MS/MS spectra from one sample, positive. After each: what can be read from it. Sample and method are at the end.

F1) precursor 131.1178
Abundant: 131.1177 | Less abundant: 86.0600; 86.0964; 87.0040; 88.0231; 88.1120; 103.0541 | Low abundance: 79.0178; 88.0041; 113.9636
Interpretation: Losses from the precursor: HNCO to 88.1120, CH3NO to 86.0964, C2H7N to 86.0600. C6H15N2O+; most likely C6H14N2O as [M+H]+. No structure assigned. RT 1.9 min.

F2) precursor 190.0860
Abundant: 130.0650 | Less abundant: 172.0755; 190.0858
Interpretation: Losses from the precursor: H2O to 172.0755, C2H4O2 to 130.0650. [M+H]+ of C11H11NO2; a weak lead is Indole-3-propionic acid, O=C(O)CCc1c[nH]c2ccccc12 or something close to it. RT 3.0 min.
Candidates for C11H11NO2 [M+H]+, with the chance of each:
48% Indole-3-propionic acid, O=C(O)CCc1c[nH]c2ccccc12
52% none of these

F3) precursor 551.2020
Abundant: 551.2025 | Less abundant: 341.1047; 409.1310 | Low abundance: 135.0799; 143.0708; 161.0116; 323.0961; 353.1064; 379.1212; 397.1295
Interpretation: Tentative composition C29H36KO8+. This ion alone may not settle the call. RT 5.0 min.

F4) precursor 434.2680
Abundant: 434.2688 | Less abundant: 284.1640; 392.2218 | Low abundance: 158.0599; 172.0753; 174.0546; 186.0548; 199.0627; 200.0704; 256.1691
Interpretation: Losses from the precursor: C3H6 to 392.2218. Tentative composition C28H36NO3+. RT 5.4 min.

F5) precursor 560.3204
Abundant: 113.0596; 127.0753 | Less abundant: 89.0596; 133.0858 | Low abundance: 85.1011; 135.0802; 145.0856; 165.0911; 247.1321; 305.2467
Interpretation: C31H46NO8+; most likely C31H42O8 as [M+NH4]+. No structure assigned. Likely class: Benzene and substituted derivatives. This scan alone may not settle the call. RT 5.9 min.

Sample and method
Sample origin: Homo sapiens
Instrument: Q Exactive
Material: tooth powder
Extract: methanol-water (1:1)
Method: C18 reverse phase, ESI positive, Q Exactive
Clinical group: no disease reported
Data set: phase2 1000 teeth
Keywords: Teeth, Stains
Accession: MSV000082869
